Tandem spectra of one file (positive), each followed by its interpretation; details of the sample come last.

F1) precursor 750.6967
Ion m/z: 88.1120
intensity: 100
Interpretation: Tentative formulas, best first: C47H92NO5+ 0.86. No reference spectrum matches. The spectrum may be mixed. RT 10.4 min. Collision energy 21.

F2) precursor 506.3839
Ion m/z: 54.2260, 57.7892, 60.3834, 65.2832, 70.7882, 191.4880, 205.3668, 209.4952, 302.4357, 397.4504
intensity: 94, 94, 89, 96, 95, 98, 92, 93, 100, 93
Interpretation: Best ion formula, uncertain: C30H52NO5+. Much of the strong signal is not assigned to this ion. RT 10.3 min. Collision energy 21.

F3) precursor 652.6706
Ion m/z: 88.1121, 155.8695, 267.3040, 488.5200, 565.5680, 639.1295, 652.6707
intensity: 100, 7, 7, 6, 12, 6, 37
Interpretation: Tentative formulas, best first: C41H86N3O2+ 0.20. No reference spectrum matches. RT 10.5 min. Collision energy 21.

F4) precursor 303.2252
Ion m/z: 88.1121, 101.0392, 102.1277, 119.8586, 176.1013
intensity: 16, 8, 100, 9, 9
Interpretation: No confident formula. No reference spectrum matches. RT 10.6 min. Collision energy 21.

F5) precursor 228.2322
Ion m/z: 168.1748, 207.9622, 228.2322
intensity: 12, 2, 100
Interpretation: Best ion formula, uncertain: C14H30NO+. A better scan would help confirm this. RT 10.5 min. Collision energy 21.
Peak assignments: 168.1748 C11H22N+ (loss of C3H8O); 228.2322 C14H30NO+ (precursor)

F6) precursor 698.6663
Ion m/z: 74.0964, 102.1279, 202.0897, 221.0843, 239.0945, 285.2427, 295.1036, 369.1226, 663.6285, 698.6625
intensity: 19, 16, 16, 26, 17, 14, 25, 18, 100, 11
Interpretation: Best ion formula, uncertain: C43H88NO5+. RT 10.3 min. Collision energy 21.
Peak assignments: 285.2427 C17H33O3+; 663.6285 C43H83O4+ (loss of H2O + NH3); 698.6625 C43H88NO5+ (precursor)

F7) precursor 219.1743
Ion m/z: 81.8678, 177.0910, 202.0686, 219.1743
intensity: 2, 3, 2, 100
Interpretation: Best ion formula, uncertain: C15H23O+. A better scan would help confirm this. RT 10.3 min. Collision energy 21.

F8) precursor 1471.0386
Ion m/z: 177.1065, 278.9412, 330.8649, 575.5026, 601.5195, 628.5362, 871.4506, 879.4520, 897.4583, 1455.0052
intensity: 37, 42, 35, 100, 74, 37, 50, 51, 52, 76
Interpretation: Best ion formula, uncertain: C81H150NO17P2+. The call may need more than this one scan. Much of the strong signal is not assigned to this ion. RT 10.4 min. Collision energy 21.

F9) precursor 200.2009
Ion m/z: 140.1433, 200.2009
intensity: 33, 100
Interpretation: Ion C12H26NO+, likely [M+H]+ of C12H25NO; structure open. RT 10.3 min. Collision energy 21.
Peak assignments: 140.1433 C9H18N+ (loss of C3H8O); 200.2009 C12H26NO+ (precursor)

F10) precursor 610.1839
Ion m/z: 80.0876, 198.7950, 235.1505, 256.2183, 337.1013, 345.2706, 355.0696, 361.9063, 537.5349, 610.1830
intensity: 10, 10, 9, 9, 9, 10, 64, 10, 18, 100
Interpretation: Likely siloxane background ion. A better scan would help confirm this. RT 10.4 min. Collision energy 21.

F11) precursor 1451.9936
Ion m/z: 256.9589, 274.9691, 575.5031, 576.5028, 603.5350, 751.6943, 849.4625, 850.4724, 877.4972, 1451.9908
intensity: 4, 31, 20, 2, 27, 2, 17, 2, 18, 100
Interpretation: Ion C79H146NaO17P2+, likely [M+Na]+ of C79H146O17P2; structure open. RT 10.5 min. Collision energy 21.

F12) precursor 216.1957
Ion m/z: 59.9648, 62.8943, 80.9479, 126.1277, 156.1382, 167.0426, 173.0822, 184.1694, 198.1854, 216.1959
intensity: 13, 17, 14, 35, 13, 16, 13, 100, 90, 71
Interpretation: Ion C12H26NO2+, likely [M+H]+ of C12H25NO2; structure open. RT 10.4 min. Collision energy 21.
Peak assignments: 126.1277 C8H16N+ (loss of C4H10O2); 156.1382 C9H18NO+ (loss of C3H8O); 184.1694 C11H22NO+ (loss of CH4O); 198.1854 C12H24NO+ (loss of H2O); 216.1959 C12H26NO2+ (precursor)

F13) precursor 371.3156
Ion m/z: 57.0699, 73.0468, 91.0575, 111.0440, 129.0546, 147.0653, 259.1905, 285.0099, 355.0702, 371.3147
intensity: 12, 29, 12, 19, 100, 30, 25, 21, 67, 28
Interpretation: [M+H]+ of C22H42O4, probably Di(2-ethylhexyl) adipate, CCCCC(CC)COC(=O)CCCCC(=O)OCC(CC)CCCC. Class: Fatty Acyls. A better scan would help confirm this. RT 10.3 min. Collision energy 21.
Peak assignments: 57.0699 C4H9+ (piece *CCCC); 111.0440 C6H7O2+; 129.0546 C6H9O3+; 147.0653 C6H11O4+; 259.1905 C14H27O4+ (piece *OC(=O)CCCCC(=O)OCC(CC)CCCC); 371.3147 C22H43O4+ (precursor)
Chance of each structure for C22H42O4 [M+H]+: Di(2-ethylhexyl) adipate, CCCCC(CC)COC(=O)CCCCC(=O)OCC(CC)CCCC: 0.70; Dioctyl adipate, CCCCCCCCOC(=O)CCCCC(=O)OCCCCCCCC: 0.06; other: 0.24

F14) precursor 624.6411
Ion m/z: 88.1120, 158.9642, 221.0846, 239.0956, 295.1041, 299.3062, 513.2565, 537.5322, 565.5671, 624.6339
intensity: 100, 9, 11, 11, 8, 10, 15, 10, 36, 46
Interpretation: Losses from the precursor: C3H9N to 565.5671. No confident formula. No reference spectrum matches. RT 10.4 min. Collision energy 21.

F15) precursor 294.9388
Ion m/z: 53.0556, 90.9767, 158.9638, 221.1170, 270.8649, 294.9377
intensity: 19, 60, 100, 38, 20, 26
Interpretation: Likely inorganic or metal-containing ion. RT 10.5 min. Collision energy 21.

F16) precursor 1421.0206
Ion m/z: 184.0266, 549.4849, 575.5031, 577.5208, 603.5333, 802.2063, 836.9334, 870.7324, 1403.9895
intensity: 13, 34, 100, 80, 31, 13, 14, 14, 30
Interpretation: Best ion formula, uncertain: C77H148NO17P2+. Much of the strong signal is not assigned to this ion. RT 10.5 min. Collision energy 21.

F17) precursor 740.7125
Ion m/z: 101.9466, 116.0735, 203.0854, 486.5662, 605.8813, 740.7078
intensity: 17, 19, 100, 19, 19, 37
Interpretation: Tentative formulas, best first: C46H94NO5+ 0.26. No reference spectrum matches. RT 10.3 min. Collision energy 21.

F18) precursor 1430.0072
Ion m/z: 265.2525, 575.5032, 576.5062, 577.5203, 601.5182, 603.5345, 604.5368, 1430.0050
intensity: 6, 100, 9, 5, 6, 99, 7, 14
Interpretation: Composition C79H147O17P2+; not identified further. A better scan would help confirm this. Much of the strong signal is not assigned to this ion. RT 10.6 min. Collision energy 21.

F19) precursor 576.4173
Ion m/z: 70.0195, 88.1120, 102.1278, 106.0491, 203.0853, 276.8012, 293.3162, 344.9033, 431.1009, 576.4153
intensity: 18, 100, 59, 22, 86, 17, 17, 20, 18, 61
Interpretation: Tentative formulas, best first: C34H59NO4P+ 0.31. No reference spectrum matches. RT 10.5 min. Collision energy 21.

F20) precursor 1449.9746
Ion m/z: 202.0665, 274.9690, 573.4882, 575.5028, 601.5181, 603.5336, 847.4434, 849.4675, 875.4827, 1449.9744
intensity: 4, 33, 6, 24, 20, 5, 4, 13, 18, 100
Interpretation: Tentatively the lipid CL 70:5 (C79H144O17P2, [M+Na]+). RT 10.3 min. Collision energy 21.

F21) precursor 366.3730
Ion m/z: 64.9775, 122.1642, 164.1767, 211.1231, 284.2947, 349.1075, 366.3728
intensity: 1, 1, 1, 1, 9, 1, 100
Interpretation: Best ion formula, uncertain: C24H48NO+. RT 10.3 min. Collision energy 21.
Peak assignments: 284.2947 C18H38NO+ (loss of C6H10); 366.3728 C24H48NO+ (precursor)
Chance of each structure for C24H47NO [M+H]+: N-cyclohexyloctadecanamide, CCCCCCCCCCCCCCCCCC(=O)NC1CCCCC1: 0.12; other: 0.88

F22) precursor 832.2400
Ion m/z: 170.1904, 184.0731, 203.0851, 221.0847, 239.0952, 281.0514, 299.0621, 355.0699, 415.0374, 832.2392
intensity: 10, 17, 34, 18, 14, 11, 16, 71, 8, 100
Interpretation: No confident formula. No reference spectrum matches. RT 10.5 min. Collision energy 21.

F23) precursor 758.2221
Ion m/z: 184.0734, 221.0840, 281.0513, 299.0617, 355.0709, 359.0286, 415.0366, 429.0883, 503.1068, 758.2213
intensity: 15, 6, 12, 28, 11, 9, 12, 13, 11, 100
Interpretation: No confident formula. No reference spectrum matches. RT 10.3 min. Collision energy 21.

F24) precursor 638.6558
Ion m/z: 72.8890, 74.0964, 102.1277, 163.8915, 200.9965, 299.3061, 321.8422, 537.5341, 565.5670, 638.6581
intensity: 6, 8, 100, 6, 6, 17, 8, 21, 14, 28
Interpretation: Tentative formulas, best first: C40H84N3O2+ 0.58. Under C40H84N3O2+: fragment formulas: 565.5670 C36H73N2O2+, 537.5341 C34H69N2O2+, 299.3061 C18H39N2O+, 102.1277 C6H16N+, 74.0964 C4H12N+. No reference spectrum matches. RT 10.5 min. Collision energy 21.

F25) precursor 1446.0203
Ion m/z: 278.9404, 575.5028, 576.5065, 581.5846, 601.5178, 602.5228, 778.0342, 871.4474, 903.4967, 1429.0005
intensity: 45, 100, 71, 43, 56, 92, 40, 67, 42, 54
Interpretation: Composition C79H148NO17P2+; not identified further. The selected precursor is its M+1 isotope peak. RT 10.4 min. Collision energy 21.

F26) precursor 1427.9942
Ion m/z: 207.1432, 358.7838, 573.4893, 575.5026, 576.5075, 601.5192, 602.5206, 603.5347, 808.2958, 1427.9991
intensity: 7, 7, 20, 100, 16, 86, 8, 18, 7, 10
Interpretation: Composition C79H145O17P2+; not identified further. Much of the strong signal is not assigned to this ion. RT 10.4 min. Collision energy 21.

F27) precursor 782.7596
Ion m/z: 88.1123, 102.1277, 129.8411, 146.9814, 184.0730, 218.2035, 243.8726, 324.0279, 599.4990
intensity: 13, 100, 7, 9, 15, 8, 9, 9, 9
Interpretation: No confident formula. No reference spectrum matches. RT 10.3 min. Collision energy 21.

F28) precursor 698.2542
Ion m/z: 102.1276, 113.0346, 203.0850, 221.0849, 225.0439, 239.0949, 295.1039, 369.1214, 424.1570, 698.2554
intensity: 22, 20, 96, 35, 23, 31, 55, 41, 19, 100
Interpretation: No confident formula. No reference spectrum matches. RT 10.4 min. Collision energy 21.

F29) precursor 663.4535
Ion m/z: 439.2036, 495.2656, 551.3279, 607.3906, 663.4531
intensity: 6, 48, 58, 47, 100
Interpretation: [M+H]+ of C42H63O4P, probably Tris(2,4-di-tert-butylphenyl)phosphate, CC(C)(C)c1ccc(OP(=O)(Oc2ccc(C(C)(C)C)cc2C(C)(C)C)Oc2ccc(C(C)(C)C)cc2C(C)(C)C)c(C(C)(C)C)c1. Class: Organic phosphoric acids and derivatives. RT 10.3 min. Collision energy 21.
Peak assignments: 439.2036 C26H32O4P+; 495.2656 C30H40O4P+ (loss of C12H24); 551.3279 C34H48O4P+ (loss of C8H16); 607.3906 C38H56O4P+ (loss of C4H8); 663.4531 C42H64O4P+ (precursor)
Chance of each structure for C42H63O4P [M+H]+: Tris(2,4-di-tert-butylphenyl)phosphate, CC(C)(C)c1ccc(OP(=O)(Oc2ccc(C(C)(C)C)cc2C(C)(C)C)Oc2ccc(C(C)(C)C)cc2C(C)(C)C)c(C(C)(C)C)c1: 0.81; other: 0.19

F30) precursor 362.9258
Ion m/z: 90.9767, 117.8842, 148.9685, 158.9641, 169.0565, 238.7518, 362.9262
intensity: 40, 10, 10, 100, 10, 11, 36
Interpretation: Likely inorganic or metal-containing ion. RT 10.6 min. Collision energy 21.

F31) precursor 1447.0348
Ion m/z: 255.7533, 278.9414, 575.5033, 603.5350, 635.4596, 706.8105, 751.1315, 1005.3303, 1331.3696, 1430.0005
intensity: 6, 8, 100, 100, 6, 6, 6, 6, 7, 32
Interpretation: Composition C79H150NO17P2+; not identified further. Much of the strong signal is not assigned to this ion. RT 10.5 min. Collision energy 21.

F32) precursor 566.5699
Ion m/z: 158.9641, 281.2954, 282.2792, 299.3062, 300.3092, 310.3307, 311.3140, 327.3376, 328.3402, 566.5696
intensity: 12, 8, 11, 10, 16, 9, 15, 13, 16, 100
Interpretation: Composition C36H73N2O2+; not identified further. The selected precursor is its M+1 isotope peak. The spectrum may be mixed. RT 10.5 min. Collision energy 21.

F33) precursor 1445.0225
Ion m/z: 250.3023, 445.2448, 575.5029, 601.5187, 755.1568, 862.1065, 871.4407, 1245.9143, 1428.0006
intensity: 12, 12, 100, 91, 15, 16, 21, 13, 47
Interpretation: Composition C79H148NO17P2+; not identified further. Much of the strong signal is not assigned to this ion. RT 10.3 min. Collision energy 21.

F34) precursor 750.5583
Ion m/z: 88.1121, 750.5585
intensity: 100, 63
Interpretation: Tentative formulas, best first: C47H77NO4P+ 0.29. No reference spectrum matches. RT 10.4 min. Collision energy 21.

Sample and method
Sample origin: Homo sapiens; human cytomegalovirus
MS platform: Thermo Orbitrap Exploris 240
Time: 72 hours post infection
Material: cultured primary fibroblast cells
Treatment: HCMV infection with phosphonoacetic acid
Method: positive mode, reversed phase C18
Strain: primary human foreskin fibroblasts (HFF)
Dose: 100 ug/mL
Data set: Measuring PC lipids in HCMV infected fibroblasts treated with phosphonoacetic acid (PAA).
